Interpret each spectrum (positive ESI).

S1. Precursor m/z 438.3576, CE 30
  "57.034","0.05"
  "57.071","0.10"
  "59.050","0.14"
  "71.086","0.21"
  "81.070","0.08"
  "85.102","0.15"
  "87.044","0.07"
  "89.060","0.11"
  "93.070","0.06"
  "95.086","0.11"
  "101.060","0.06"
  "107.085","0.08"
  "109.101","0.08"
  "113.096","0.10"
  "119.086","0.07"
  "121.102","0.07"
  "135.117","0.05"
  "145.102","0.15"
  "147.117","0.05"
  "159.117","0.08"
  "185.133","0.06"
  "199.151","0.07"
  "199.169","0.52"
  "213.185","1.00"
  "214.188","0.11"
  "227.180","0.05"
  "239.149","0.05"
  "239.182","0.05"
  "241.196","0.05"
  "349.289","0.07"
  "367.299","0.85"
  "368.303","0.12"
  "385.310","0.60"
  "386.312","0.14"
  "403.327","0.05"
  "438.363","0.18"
Ion formula probably C26H48NO4+. It comes off at 13.3 min.
Peak assignments: m/z 57.034 C3H5O+ | m/z 57.071 C4H9+ | m/z 59.050 C3H7O+ | m/z 71.086 C5H11+ | m/z 81.070 C6H9+ | m/z 85.102 C6H13+ | m/z 87.044 C4H7O2+ | m/z 93.070 C7H9+ | m/z 95.086 C7H11+ | m/z 101.060 C5H9O2+ | m/z 107.085 C8H11+ | m/z 109.101 C8H13+ | m/z 113.096 C7H13O+ | m/z 119.086 C9H11+ | m/z 121.102 C9H13+ | m/z 135.117 C10H15+ | m/z 145.102 C11H13+ | m/z 147.117 C11H15+ | m/z 159.117 C12H15+ | m/z 185.133 C14H17+ | m/z 199.169 C12H23O2+ | m/z 213.185 C13H25O2+ | m/z 227.180 C17H23+ | m/z 349.289 C26H37+ | m/z 367.299 C26H39O+ | m/z 385.310 C26H41O2+ | m/z 438.363 precursor
Ranked candidates for C26H44O4 [M+NH4]+: CCC(=O)CCC(C)C1CCC2C3C(O)CC4CC(O)CCC4(C)C3CC(O)C12C, p=0.09 | Obeticholic acid, CCC1C(O)C2C3CCC(C(C)CCC(=O)O)C3(C)CCC2C2(C)CCC(O)CC12, p=0.05 | CC(C=O)CC(C)C1CCC2C3C(O)C(C)C4CC(O)CCC4(C)C3CC(O)C12C, p=0.04 | other, p=0.82

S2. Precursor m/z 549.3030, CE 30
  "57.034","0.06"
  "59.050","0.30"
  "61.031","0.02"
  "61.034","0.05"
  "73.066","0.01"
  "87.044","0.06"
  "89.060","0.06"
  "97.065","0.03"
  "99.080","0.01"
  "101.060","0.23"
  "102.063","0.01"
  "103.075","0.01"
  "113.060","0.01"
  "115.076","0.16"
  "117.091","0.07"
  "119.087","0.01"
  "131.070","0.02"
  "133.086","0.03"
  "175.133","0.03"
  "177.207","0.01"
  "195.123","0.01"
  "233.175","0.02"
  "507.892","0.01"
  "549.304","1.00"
Tentative formulas, best first: C28H46NaO9+, score 0.21. Small ions: 131.070 C6H11O3+, 117.091 C6H13O2+, 115.076 C6H11O2+, 101.060 C5H9O2+, 97.065 C6H9O+, 89.060 C4H9O2+, 87.044 C4H7O2+, 59.050 C3H7O+, 57.034 C3H5O+. It comes off at 14.1 min.

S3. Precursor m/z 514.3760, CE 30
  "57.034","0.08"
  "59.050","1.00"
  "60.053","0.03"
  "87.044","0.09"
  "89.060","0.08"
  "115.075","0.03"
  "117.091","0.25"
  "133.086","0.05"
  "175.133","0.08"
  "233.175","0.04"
Ion formula probably C25H54NO9+. The selected precursor is its M+2 isotope peak. It comes off at 13.4 min.

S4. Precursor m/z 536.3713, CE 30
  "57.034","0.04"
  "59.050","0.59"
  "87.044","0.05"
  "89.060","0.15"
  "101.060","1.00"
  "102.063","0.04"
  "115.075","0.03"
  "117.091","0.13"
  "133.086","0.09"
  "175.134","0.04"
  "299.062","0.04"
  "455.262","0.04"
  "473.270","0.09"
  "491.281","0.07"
Tentative formulas, best first: C27H55NO7P+, score 0.62. If right, neutral C27H54NO7P, [M+H]+. Assuming C27H55NO7P+: peaks explained: 175.134 C9H19O3+, 117.091 C6H13O2+, 101.060 C5H9O2+, 87.044 C4H7O2+, 59.050 C3H7O+, 57.034 C3H5O+. It comes off at 13.2 min.

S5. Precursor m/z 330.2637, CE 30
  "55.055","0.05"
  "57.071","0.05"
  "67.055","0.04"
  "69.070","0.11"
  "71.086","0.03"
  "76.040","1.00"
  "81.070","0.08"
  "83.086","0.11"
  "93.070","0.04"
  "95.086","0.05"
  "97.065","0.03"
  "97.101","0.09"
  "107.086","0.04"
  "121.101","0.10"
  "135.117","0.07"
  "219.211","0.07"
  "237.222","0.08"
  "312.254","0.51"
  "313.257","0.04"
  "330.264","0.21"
Tentatively 3-hydroxyhexadecanoyl glycine, CCCCCCCCCCCCCC(O)CC(=O)NCC(=O)O or a related isomer (C18H35NO4, [M+H]+). Class: Carboxylic acids and derivatives. It comes off at 13.6 min.
Peak assignments: m/z 55.055 C4H7+ | m/z 57.071 C4H9+ | m/z 69.070 C5H9+ | m/z 76.040 C2H6NO2+ | m/z 81.070 C6H9+ | m/z 83.086 C6H11+ | m/z 95.086 C7H11+ | m/z 97.101 C7H13+ | m/z 107.086 C8H11+ | m/z 121.101 C9H13+ | m/z 135.117 C10H15+ | m/z 219.211 C16H27+ | m/z 237.222 C16H29O+ | m/z 312.254 C18H34NO3+ | m/z 330.264 precursor
Ranked candidates for C18H35NO4 [M+H]+: 3-hydroxyhexadecanoyl glycine, CCCCCCCCCCCCCC(O)CC(=O)NCC(=O)O, p=0.63 | CCCCCCCCCC(O)CCCCCC(=O)NCC(=O)O (in silico), p=0.03 | other, p=0.34

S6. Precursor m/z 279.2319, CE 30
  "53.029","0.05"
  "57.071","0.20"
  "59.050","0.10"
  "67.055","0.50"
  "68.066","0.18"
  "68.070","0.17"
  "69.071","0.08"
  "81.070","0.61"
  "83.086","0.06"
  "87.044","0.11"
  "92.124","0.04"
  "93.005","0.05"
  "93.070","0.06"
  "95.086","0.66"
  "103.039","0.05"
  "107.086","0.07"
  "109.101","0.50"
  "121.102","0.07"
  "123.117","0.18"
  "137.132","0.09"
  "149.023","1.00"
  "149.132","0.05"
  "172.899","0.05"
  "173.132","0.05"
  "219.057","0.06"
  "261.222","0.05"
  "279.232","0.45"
Ion formula probably C18H31O2+. It comes off at 13.3 min.
Peak assignments: m/z 57.071 C4H9+ | m/z 59.050 C3H7O+ | m/z 67.055 C5H7+ | m/z 81.070 C6H9+ | m/z 83.086 C6H11+ | m/z 87.044 C4H7O2+ | m/z 93.070 C7H9+ | m/z 95.086 C7H11+ | m/z 107.086 C8H11+ | m/z 109.101 C8H13+ | m/z 121.102 C9H13+ | m/z 123.117 C9H15+ | m/z 137.132 C10H17+ | m/z 149.132 C11H17+ | m/z 261.222 C18H29O+ | m/z 279.232 precursor

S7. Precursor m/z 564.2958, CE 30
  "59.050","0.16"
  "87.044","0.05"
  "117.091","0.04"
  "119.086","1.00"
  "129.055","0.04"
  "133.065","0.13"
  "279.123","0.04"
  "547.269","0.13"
Ion formula probably C33H42NO7+. It comes off at 14.1 min.
Peak assignments: m/z 59.050 C3H7O+ | m/z 87.044 C4H7O2+ | m/z 117.091 C6H13O2+ | m/z 119.086 C9H11+ | m/z 133.065 C9H9O+ | m/z 279.123 C15H19O5+ | m/z 547.269 C33H39O7+

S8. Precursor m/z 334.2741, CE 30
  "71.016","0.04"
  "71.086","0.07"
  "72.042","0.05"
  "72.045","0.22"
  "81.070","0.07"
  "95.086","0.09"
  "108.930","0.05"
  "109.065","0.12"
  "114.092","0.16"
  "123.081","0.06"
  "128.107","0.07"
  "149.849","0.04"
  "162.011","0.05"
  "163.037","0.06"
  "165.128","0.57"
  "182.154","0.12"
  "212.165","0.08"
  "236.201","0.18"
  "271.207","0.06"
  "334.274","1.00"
Ion formula probably C21H36NO2+. It comes off at 13.3 min.
Peak assignments: m/z 71.086 C5H11+ | m/z 72.045 C3H6NO+ | m/z 81.070 C6H9+ | m/z 95.086 C7H11+ | m/z 109.065 C7H9O+ | m/z 114.092 C6H12NO+ | m/z 123.081 C8H11O+ | m/z 128.107 C7H14NO+ | m/z 165.128 C11H17O+ | m/z 182.154 C11H20NO+ | m/z 212.165 C12H22NO2+ | m/z 236.201 C15H26NO+ | m/z 271.207 C19H27O+ | m/z 334.274 precursor

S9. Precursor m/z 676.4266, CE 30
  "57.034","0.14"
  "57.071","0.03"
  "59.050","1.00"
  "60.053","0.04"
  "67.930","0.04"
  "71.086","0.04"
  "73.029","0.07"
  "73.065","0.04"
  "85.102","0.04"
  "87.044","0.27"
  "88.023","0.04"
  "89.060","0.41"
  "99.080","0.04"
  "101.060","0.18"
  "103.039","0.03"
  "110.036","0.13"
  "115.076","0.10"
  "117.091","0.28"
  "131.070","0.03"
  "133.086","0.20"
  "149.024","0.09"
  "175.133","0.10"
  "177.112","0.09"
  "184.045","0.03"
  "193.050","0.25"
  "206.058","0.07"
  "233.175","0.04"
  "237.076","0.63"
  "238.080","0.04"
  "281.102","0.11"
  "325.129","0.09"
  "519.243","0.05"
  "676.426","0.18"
Ion C34H62NO12+, likely [M+NH4]+ of C34H58O12; structure open. Class: Benzene and substituted derivatives. It comes off at 14.1 min.
Peak assignments: m/z 57.034 C3H5O+ | m/z 59.050 C3H7O+ | m/z 71.086 C5H11+ | m/z 73.029 C3H5O2+ | m/z 87.044 C4H7O2+ | m/z 89.060 C4H9O2+ | m/z 99.080 C6H11O+ | m/z 101.060 C5H9O2+ | m/z 110.036 C6H6O2+• | m/z 115.076 C6H11O2+ | m/z 117.091 C6H13O2+ | m/z 149.024 C8H5O3+ | m/z 175.133 C9H19O3+ | m/z 177.112 C8H17O4+ | m/z 193.050 C10H9O4+ | m/z 237.076 C12H13O5+ | m/z 281.102 C14H17O6+ | m/z 325.129 C16H21O7+ | m/z 519.243 C24H39O12+ | m/z 676.426 precursor

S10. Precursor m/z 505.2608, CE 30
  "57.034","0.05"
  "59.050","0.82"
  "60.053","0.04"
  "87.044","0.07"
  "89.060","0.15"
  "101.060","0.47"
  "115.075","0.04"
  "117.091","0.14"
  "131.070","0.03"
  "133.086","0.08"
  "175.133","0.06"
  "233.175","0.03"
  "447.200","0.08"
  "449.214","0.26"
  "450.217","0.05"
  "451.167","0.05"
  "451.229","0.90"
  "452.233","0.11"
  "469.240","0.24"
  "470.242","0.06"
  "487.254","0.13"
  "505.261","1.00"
Tentative formulas, best first: C31H37O6+, score 0.09. Neutral losses: 2 H2O to 469.240, 3 H2O to 451.229. Small ions: 117.091 C6H13O2+, 101.060 C5H9O2+, 89.060 C4H9O2+, 87.044 C4H7O2+, 59.050 C3H7O+, 57.034 C3H5O+. It comes off at 13.2 min.

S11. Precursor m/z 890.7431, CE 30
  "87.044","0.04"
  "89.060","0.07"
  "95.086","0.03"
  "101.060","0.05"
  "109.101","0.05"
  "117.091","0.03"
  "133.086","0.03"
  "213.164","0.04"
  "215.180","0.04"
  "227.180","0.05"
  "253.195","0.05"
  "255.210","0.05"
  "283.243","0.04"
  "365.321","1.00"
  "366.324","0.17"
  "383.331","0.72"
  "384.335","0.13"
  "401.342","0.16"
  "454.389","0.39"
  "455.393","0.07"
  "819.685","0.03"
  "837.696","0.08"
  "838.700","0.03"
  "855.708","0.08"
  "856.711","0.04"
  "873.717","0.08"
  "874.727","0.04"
Likely 5beta-cholestane-3alpha,7alpha,12alpha,26-tetrol, CC(CO)CCCC(C)C1CCC2C3C(O)CC4CC(O)CCC4(C)C3CC(O)C12C or a close isomer (C27H48O4, [2M+NH4]+). Class: Steroids and steroid derivatives. Another ion of the same compound would help confirm this. It comes off at 13.4 min.
Peak assignments: m/z 87.044 C4H7O2+ | m/z 101.060 C5H9O2+ | m/z 109.101 C8H13+ | m/z 227.180 C17H23+ | m/z 253.195 C19H25+ | m/z 255.210 C19H27+ | m/z 365.321 C27H41+ | m/z 383.331 C27H43O+ | m/z 401.342 C27H45O2+ | m/z 454.389 C27H52NO4+ | m/z 837.696 C54H93O6+ | m/z 855.708 C54H95O7+ | m/z 873.717 C54H97O8+

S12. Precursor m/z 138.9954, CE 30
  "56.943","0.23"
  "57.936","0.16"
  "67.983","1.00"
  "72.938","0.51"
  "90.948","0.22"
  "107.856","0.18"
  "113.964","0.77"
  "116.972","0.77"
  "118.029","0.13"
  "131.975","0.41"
Likely inorganic or metal-containing ion. It comes off at 13.7 min.

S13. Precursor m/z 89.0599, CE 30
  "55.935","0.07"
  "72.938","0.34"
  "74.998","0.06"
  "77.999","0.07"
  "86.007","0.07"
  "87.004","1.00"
Ion formula C4H9O2+; adduct and structure open. A better scan would help confirm this. Some main peaks are unassigned, so the spectrum may be mixed. The spectrum may be mixed. It comes off at 13.6 min.

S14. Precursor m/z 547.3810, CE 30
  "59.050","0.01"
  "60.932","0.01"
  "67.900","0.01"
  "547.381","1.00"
Ion formula C27H56NaO9+; adduct and structure open. Another ion of the same compound would help confirm this. It comes off at 13.8 min.

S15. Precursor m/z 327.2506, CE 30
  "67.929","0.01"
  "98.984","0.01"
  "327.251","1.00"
Ion formula C17H36NaO4+; adduct and structure open. Another ion of the same compound would help confirm this. It comes off at 13.9 min.

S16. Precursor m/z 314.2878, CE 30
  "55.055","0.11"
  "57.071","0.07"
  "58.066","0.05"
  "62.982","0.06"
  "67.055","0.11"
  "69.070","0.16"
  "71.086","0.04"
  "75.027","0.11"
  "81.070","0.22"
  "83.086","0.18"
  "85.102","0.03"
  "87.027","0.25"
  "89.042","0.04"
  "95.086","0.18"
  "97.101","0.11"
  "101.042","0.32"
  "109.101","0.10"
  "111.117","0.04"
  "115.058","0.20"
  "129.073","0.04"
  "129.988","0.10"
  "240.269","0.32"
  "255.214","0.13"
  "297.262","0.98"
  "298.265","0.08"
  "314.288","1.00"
Tentative formulas, best first: C19H40NS+, score 0.37. Neutral losses: NH3 to 297.262, C3H9N to 255.214. Small ions: 109.101 C8H13+, 97.101 C7H13+, 95.086 C7H11+, 83.086 C6H11+, 81.070 C6H9+, 69.070 C5H9+, 67.055 C5H7+, 58.066 C3H8N+, 57.071 C4H9+, 55.055 C4H7+. It comes off at 13.7 min.

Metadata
Acquired on: Thermo Scientific Q Exactive Plus
Accession: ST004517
